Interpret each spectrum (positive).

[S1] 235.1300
major (> 50 %): 135.080 [C9H11O+], 165.091 [C10H13O2+ (C4H6O lost)], 235.133 [C14H19O3+ (precursor)]
moderate (15–50 %): 113.060 [C6H9O2+], 175.112 [C12H15O+ (C2H4O2 lost)], 191.107 [C12H15O2+ (C2H4O lost)]
minor (≤ 15 %): 95.085, 107.049 [C7H7O+], 121.101, 122.060, 123.080, 135.117, 147.080, 149.060 [C9H9O2+ (C5H10O lost)], 151.062, 151.075 [C9H11O2+ (C5H8O lost)], 161.132, 167.070 [C9H11O3+ (C5H8 lost)], 177.127, 178.123, 179.071, 179.107, 189.128, 193.020, 206.125, 217.122 [C14H17O2+ (H2O lost)], 217.160, 217.195
Annotation: Likely formula C14H18O3 ([M+H]+, ion C14H19O3+). Eluted at 11.6 min.

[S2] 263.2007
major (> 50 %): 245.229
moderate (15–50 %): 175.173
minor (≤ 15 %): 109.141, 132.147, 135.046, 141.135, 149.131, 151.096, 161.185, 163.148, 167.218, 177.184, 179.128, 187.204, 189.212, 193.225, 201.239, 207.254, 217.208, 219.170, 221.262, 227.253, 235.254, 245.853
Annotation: Tentative composition C17H27O2+. This scan alone may not settle the call. Much of the strong signal is not assigned to this ion. Eluted at 11.6 min.

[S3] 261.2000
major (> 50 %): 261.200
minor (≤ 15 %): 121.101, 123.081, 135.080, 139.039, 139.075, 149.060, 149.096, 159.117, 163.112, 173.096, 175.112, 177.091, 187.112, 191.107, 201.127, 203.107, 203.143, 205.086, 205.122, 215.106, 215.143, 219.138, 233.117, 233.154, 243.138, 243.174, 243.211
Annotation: Formula: undetermined. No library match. Eluted at 11.6 min.

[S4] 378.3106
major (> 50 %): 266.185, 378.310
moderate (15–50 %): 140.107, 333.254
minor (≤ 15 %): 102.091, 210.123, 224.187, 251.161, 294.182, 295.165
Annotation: Neutral losses: C2H7N to 333.254. Formula candidates: C22H40N3O2+ (79% of fragment height). If right, neutral C22H39N3O2, [M+H]+. Assuming C22H40N3O2+: peaks explained: 333.254 C20H33N2O2+, 266.185 C14H24N3O2+, 210.123 C10H16N3O2+, 140.107 C8H14NO+. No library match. Eluted at 11.7 min.

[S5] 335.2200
major (> 50 %): 149.060 [C9H9O2+], 317.211 [C20H29O3+ (H2O lost)]
moderate (15–50 %): 123.080 [C8H11O+], 233.151, 289.216 [C19H29O2+ (CH2O2 lost)]
minor (≤ 15 %): 95.086 [C7H11+], 109.101 [C8H13+], 111.117, 113.060, 119.085, 123.117 [C9H15+], 125.096, 135.116, 137.096 [C9H13O+], 139.039, 139.112, 149.097, 151.111, 153.127 [C10H17O+], 155.107, 163.148, 177.128, 205.121, 207.173, 223.096, 233.115, 299.236, 303.229
Annotation: Likely formula C20H30O4 ([M+H]+, ion C20H31O4+). Eluted at 11.7 min.

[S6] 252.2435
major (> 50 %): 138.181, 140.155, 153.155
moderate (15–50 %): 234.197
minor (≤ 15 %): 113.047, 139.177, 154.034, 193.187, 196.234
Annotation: Ion formula C15H30N3+; adduct and structure open. This scan alone may not settle the call. Much of the strong signal is not assigned to this ion. Eluted at 11.7 min.

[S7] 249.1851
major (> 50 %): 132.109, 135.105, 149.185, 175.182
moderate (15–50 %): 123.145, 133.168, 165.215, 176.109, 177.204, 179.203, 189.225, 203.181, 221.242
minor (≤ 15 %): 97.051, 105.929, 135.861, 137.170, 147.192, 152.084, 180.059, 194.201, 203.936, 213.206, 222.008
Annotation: Ion formula C16H25O2+; adduct and structure open. This scan alone may not settle the call. Much of the strong signal is not assigned to this ion. Eluted at 11.7 min.

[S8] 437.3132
major (> 50 %): 308.197 [C16H26N3O3+], 392.254 [C21H34N3O4+ (C2H7N lost)]
moderate (15–50 %): 374.244 [C21H32N3O3+ (C2H9NO lost)]
minor (≤ 15 %): 96.081 [C6H10N+], 169.133 [C9H17N2O+]
Annotation: Tentative composition C23H41N4O4+. Eluted at 11.8 min.

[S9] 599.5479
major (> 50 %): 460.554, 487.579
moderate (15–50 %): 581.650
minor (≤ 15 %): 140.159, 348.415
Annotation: Tentative composition C35H67N8+. This scan alone may not settle the call. Much of the strong signal is not assigned to this ion. Eluted at 11.8 min.

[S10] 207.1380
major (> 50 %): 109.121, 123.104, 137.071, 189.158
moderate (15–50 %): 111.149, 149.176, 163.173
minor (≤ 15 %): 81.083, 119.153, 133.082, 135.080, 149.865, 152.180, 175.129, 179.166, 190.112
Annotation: Tentative composition C13H19O2+. This scan alone may not settle the call. Much of the strong signal is not assigned to this ion. Eluted at 11.9 min.

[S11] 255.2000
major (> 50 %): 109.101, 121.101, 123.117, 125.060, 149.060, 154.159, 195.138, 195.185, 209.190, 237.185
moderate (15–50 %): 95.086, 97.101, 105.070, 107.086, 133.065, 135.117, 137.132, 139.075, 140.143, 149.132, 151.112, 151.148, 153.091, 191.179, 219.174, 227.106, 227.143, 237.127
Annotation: Formula: undetermined. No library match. Eluted at 11.9 min.

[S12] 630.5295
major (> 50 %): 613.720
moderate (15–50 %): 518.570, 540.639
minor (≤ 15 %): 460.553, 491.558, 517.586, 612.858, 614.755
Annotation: Likely inorganic or metal-containing ion. This scan alone may not settle the call. Eluted at 12.0 min.

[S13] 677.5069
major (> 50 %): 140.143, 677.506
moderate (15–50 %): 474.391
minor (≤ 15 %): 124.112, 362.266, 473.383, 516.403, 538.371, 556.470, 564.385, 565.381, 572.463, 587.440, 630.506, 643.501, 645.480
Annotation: Tentative composition C37H74O8P+. This scan alone may not settle the call. Eluted at 12.0 min.

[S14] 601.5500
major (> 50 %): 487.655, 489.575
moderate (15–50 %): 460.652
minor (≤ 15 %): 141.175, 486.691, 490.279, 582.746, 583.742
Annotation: Likely inorganic or metal-containing ion. Eluted at 12.1 min.

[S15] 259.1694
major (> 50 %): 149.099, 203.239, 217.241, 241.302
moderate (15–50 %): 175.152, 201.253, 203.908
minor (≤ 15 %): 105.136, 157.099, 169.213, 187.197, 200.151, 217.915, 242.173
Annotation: Tentative composition C17H23O2+. This ion alone may not settle the call. Much of the strong signal is not assigned to this ion. Eluted at 12.1 min.

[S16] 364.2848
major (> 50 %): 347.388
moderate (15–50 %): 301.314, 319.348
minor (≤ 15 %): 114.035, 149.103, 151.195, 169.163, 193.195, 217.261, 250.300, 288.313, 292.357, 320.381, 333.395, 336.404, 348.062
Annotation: Ion formula C22H38NO3+; adduct and structure open. This scan alone may not settle the call. Eluted at 12.1 min.

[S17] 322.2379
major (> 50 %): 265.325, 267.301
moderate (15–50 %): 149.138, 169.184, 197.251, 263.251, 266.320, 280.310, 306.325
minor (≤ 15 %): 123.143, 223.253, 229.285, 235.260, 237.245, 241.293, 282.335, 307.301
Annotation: Tentative composition C19H32NO3+. This scan alone may not settle the call. Much of the strong signal is not assigned to this ion. Eluted at 12.2 min.

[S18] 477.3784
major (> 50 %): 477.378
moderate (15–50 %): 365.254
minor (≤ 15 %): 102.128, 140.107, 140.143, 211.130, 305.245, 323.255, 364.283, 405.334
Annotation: Low-mass fragments fit 102.128 C6H16N+. Formula candidates: C27H49N4O3+ (93% of fragment height). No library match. Eluted at 12.2 min.

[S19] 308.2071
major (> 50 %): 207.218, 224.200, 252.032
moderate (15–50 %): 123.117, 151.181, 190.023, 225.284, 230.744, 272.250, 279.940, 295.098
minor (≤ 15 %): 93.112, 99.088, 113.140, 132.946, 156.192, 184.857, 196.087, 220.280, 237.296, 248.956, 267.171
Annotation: Tentative composition C14H30NO6+. This ion alone may not settle the call. Much of the strong signal is not assigned to this ion. Eluted at 12.3 min.

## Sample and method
Source: Homo sapiens
Acquired on: LTQ Orbitrap Velos
Sample metadata: time: 36 h; treatment: icMERS-CoV infection; material: primary human airway epithelial cells; method: lipidomics LC-MS/MS positive mode, HSS T3 column, LTQ Orbitrap Velos
Data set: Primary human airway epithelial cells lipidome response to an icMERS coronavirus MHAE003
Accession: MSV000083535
